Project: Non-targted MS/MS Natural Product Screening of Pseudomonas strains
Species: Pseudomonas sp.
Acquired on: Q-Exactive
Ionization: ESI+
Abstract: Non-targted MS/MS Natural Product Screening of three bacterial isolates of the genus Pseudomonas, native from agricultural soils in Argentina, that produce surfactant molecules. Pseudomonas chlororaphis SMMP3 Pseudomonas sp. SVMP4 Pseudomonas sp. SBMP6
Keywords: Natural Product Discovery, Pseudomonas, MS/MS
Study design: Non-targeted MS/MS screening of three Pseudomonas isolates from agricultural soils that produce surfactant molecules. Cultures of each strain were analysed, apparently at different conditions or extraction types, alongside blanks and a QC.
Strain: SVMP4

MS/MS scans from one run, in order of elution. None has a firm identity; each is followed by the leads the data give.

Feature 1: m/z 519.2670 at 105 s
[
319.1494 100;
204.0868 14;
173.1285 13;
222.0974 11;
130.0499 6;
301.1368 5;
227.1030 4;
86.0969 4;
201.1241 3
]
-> By mass alone: 173.1285 C8H17N2O2+, 130.0499 C5H8NO3+.

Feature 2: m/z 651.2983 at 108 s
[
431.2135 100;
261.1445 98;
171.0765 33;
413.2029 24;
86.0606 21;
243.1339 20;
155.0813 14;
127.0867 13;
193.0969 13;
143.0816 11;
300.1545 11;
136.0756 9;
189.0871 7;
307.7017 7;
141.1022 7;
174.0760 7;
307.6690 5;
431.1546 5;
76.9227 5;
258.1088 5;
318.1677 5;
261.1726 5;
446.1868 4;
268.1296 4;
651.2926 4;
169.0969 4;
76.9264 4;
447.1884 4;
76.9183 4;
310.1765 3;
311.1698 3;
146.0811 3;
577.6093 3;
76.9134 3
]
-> By mass alone: 171.0765 C7H11N2O3+, 155.0813 C7H11N2O2+, 143.0816 C6H11N2O2+, 141.1022 C7H13N2O+, 136.0756 C8H10NO+, 127.0867 C6H11N2O+, 86.0606 C4H8NO+.

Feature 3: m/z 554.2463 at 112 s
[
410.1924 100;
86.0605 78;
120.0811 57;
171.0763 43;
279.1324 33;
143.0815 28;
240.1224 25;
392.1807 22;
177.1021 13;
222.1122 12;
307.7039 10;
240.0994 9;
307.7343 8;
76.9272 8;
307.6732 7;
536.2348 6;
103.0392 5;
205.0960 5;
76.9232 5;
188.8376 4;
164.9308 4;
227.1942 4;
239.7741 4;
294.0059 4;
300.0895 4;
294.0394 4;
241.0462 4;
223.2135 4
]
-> By mass alone: 171.0763 C7H11N2O3+, 143.0815 C6H11N2O2+, 120.0811 C8H10N+, 103.0392 C4H7O3+, 86.0605 C4H8NO+. Commonly read as 120.0811 (phenylalanine immonium), though other structures fit.

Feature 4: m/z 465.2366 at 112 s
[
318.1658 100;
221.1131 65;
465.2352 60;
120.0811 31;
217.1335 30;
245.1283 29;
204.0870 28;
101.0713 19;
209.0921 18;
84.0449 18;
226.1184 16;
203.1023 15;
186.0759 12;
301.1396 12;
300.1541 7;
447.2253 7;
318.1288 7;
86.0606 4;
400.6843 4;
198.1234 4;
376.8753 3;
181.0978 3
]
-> By mass alone: 120.0811 C8H10N+, 101.0713 C4H9N2O+, 84.0449 C4H6NO+. Commonly read as 120.0811 (phenylalanine immonium), 84.0449 (glutamate or glutamine fragment), though other structures fit.

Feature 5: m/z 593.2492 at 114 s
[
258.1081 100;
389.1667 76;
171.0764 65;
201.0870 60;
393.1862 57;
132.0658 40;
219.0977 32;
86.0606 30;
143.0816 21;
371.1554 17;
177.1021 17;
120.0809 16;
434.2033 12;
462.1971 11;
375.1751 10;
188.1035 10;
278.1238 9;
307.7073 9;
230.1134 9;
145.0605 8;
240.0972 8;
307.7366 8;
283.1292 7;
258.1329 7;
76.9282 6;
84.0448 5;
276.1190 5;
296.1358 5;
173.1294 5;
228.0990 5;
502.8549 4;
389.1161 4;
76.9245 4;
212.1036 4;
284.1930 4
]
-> By mass alone: 171.0764 C7H11N2O3+, 145.0605 C5H9N2O3+, 143.0816 C6H11N2O2+, 132.0658 C5H10NO3+, 120.0809 C8H10N+, 86.0606 C4H8NO+, 84.0448 C4H6NO+. Commonly read as 120.0809 (phenylalanine immonium), though other structures fit.

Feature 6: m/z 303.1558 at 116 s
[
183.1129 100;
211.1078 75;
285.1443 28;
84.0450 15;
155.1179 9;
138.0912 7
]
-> Candidate ion formulas, none certain: C13H23N2O6+ (score 0.82, explains 75%). The first would be C13H22N2O6 as [M+H]+. Under C13H23N2O6+: assigned ions: 285.1443 C13H21N2O5+, 211.1078 C10H15N2O3+, 183.1129 C9H15N2O2+, 155.1179 C8H15N2O+, 138.0912 C8H12NO+, 84.0450 C4H6NO+. Neutral losses: H2O to 285.1443.

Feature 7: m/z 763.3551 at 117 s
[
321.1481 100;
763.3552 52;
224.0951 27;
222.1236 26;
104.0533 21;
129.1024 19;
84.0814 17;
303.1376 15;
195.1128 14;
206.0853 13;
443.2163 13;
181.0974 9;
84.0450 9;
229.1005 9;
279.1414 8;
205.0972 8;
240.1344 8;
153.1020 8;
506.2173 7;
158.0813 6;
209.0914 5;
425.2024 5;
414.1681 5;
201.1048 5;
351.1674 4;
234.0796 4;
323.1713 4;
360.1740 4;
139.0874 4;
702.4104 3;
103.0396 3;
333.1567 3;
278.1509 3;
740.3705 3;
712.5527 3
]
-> By mass alone: 158.0813 C7H12NO3+, 153.1020 C8H13N2O+, 129.1024 C6H13N2O+, 84.0814 C5H10N+. Commonly read as 84.0814 (lysine or pipecolate immonium), though other structures fit.

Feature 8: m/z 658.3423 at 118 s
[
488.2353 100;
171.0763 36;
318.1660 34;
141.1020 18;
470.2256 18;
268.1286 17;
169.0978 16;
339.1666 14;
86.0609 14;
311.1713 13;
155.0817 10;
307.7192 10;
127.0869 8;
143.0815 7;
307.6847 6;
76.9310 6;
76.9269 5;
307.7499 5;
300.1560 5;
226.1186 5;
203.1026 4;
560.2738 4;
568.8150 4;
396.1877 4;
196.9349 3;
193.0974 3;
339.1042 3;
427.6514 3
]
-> By mass alone: 171.0763 C7H11N2O3+, 169.0978 C8H13N2O2+, 155.0817 C7H11N2O2+, 143.0815 C6H11N2O2+, 141.1020 C7H13N2O+, 127.0869 C6H11N2O+.

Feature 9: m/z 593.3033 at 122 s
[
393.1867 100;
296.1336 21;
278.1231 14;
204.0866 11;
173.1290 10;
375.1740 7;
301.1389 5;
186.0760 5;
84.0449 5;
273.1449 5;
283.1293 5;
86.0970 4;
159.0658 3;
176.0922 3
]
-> Candidate ion formulas, none certain: C25H45N4O12+ (score 0.16, explains 93%). By mass alone: 173.1290 C8H17N2O2+.

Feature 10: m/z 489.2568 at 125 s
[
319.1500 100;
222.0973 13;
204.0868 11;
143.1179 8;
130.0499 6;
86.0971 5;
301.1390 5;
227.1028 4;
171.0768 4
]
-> Candidate ion formulas, none certain: C24H38N2NaO7+ (score 0.09, explains 84%). By mass alone: 143.1179 C7H15N2O+, 130.0499 C5H8NO3+.

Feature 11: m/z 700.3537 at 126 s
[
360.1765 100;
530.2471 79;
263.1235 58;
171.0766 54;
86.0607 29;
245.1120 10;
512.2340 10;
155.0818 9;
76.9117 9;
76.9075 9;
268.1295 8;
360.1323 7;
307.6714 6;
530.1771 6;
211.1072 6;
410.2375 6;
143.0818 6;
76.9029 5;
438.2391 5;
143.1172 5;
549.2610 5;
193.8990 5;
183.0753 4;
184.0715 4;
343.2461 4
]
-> Candidate ion formulas, none certain: C34H45F3N9O4+ (score 0.14, explains 86%). By mass alone: 171.0766 C7H11N2O3+, 155.0818 C7H11N2O2+, 143.0818 C6H11N2O2+, 86.0607 C4H8NO+.

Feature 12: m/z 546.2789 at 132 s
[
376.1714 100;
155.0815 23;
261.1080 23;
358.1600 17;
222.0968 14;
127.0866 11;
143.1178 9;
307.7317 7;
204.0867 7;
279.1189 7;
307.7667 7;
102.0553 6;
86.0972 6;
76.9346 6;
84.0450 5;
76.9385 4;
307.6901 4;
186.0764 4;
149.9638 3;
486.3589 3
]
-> By mass alone: 155.0815 C7H11N2O2+, 143.1178 C7H15N2O+, 127.0866 C6H11N2O+, 102.0553 C4H8NO2+, 84.0450 C4H6NO+.

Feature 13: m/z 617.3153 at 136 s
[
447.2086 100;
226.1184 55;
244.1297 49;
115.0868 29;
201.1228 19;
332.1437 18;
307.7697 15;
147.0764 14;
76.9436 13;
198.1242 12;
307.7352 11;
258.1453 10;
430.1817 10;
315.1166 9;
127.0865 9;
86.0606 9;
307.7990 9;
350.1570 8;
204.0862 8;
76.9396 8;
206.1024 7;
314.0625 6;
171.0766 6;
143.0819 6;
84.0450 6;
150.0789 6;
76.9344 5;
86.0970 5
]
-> By mass alone: 171.0766 C7H11N2O3+, 147.0764 C5H11N2O3+, 143.0819 C6H11N2O2+, 127.0865 C6H11N2O+, 115.0868 C5H11N2O+, 86.0970 C5H12N+, 86.0606 C4H8NO+, 84.0450 C4H6NO+.

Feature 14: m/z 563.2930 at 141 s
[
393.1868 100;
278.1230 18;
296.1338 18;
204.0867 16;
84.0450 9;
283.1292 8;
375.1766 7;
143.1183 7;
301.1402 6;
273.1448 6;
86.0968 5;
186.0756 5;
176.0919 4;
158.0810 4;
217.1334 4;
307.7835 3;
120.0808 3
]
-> Candidate ion formulas, none certain: C24H43N4O11+ (score 0.13, explains 90%). By mass alone: 143.1183 C7H15N2O+, 86.0968 C5H12N+, 84.0450 C4H6NO+.

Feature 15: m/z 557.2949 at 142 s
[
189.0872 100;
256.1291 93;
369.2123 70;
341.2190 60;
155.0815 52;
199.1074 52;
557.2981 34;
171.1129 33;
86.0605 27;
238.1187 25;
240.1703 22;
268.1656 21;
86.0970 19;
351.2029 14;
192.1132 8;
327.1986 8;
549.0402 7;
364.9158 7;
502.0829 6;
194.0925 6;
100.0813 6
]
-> By mass alone: 171.1129 C8H15N2O2+, 155.0815 C7H11N2O2+, 86.0970 C5H12N+, 86.0605 C4H8NO+. Commonly read as 86.0970 (leucine or isoleucine immonium), though other structures fit.

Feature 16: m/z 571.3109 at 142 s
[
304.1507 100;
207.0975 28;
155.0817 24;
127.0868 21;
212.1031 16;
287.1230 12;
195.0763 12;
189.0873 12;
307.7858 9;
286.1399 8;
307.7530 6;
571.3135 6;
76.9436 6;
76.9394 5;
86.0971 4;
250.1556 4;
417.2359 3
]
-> By mass alone: 155.0817 C7H11N2O2+, 127.0868 C6H11N2O+.
